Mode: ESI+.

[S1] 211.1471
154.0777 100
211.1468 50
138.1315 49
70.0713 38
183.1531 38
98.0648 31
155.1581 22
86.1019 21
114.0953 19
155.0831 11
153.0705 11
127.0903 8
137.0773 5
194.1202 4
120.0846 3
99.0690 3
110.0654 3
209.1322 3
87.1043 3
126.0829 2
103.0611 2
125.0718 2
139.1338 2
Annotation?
Ion formula probably C16H19+. May be an in-source fragment. Eluted at 3.1 min.

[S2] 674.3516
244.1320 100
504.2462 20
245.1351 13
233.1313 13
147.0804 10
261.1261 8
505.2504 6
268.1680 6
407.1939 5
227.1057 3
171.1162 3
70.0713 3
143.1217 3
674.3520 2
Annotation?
[M+H]+ of C32H47N7O9; a weak lead is CC(N)C(=O)NC(C(=O)N1CCCC1C(=O)NC(Cc1ccc(O)cc1)C(=O)N1CCCC1C(=O)NC(CCC(N)=O)C(=O)O)C(C)C or something close to it. Eluted at 2.9 min.
Structure candidates for C32H47N7O9 [M+H]+, most likely first: CC(N)C(=O)NC(C(=O)N1CCCC1C(=O)NC(Cc1ccc(O)cc1)C(=O)N1CCCC1C(=O)NC(CCC(N)=O)C(=O)O)C(C)C: 51% | other: 49%

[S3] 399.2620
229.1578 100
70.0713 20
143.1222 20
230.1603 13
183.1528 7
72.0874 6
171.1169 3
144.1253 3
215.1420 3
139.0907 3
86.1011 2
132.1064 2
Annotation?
C19H35N4O5+; most likely C19H34N4O5 as [M+H]+. No structure assigned. A better scan would help confirm this. Eluted at 3.0 min.
Structure candidates for C19H34N4O5 [M+H]+, most likely first: CCC(C)C(NC(=O)C1CCCN1C(=O)C(NC(=O)C(C)N)C(C)C)C(=O)O: 19% | other: 81%

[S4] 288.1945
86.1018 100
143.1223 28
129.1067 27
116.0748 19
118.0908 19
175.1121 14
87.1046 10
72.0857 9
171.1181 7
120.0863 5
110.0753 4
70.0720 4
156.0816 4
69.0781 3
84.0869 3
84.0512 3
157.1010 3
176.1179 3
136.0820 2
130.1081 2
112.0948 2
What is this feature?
Ion formula probably C13H26N3O4+. A better scan would help confirm this. Much of the strong signal is not assigned to this ion. Eluted at 2.8 min.

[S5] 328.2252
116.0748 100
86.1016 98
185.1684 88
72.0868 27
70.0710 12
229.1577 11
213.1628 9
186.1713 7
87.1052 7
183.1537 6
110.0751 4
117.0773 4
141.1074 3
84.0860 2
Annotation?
Ion formula probably C16H30N3O4+. Much of the strong signal is not assigned to this ion. Eluted at 2.8 min.

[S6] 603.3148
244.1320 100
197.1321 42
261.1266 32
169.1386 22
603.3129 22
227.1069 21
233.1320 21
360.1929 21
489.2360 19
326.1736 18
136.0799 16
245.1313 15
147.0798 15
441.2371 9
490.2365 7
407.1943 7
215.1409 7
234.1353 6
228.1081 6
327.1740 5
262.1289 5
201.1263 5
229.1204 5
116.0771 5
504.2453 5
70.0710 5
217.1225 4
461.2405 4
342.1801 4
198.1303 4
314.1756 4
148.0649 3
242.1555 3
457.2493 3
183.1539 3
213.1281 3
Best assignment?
Likely CC(C)C(N)C(=O)N1CCCC1C(=O)NC(Cc1ccc(O)cc1)C(=O)N1CCCC1C(=O)NC(CCC(N)=O)C(=O)O or a close isomer (C29H42N6O8, [M+H]+). Likely class: Polypeptides. A better scan would help confirm this. Eluted at 2.9 min.
Structure candidates for C29H42N6O8 [M+H]+, most likely first: CC(C)C(N)C(=O)N1CCCC1C(=O)NC(Cc1ccc(O)cc1)C(=O)N1CCCC1C(=O)NC(CCC(N)=O)C(=O)O: 73% | other: 27%

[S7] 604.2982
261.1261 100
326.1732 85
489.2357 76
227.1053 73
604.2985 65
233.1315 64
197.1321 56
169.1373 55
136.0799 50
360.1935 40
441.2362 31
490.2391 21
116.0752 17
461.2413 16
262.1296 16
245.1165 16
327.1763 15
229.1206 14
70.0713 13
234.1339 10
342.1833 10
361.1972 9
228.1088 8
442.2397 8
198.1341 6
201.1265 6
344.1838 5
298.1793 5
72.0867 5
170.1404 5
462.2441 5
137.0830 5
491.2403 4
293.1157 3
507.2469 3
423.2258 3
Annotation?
Likely beta-casochemotide-1, CC(C)C(NC(=O)C1CCCN1C(=O)C(N)Cc1ccc(O)cc1)C(=O)NC(CCC(=O)O)C(=O)N1CCCC1C(=O)O or a close isomer (C29H41N5O9, [M+H]+). Likely class: Polypeptides. Eluted at 3.0 min.
Structure candidates for C29H41N5O9 [M+H]+, most likely first: beta-casochemotide-1, CC(C)C(NC(=O)C1CCCN1C(=O)C(N)Cc1ccc(O)cc1)C(=O)NC(CCC(=O)O)C(=O)N1CCCC1C(=O)O: 74% | other: 26%

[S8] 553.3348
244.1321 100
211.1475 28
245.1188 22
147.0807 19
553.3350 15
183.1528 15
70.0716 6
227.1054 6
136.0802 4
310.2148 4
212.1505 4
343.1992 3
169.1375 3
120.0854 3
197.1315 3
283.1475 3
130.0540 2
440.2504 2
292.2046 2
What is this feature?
[M+H]+ of C26H44N6O7; a weak lead is CC(C)CC(N)C(=O)N1CCCC1C(=O)NC(C(=O)N1CCCC1C(=O)NC(CCC(N)=O)C(=O)O)C(C)C or something close to it. Eluted at 3.0 min.
Structure candidates for C26H44N6O7 [M+H]+, most likely first: CC(C)CC(N)C(=O)N1CCCC1C(=O)NC(C(=O)N1CCCC1C(=O)NC(CCC(N)=O)C(=O)O)C(C)C: 53% | CCC(C)C(N)C(=O)N1CCCC1C(=O)NC(C(=O)N1CCCC1C(=O)NC(CCC(N)=O)C(=O)O)C(C)C (in silico): 7% | other: 40%

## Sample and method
Organism or sample type: Staphylococcus aureus
Acquired on: maXis
Preparation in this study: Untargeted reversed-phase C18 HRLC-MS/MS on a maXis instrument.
This injection: method: RP-C18 untargeted HRLC-MS/MS, maXis; medium: CA-MHB
Project: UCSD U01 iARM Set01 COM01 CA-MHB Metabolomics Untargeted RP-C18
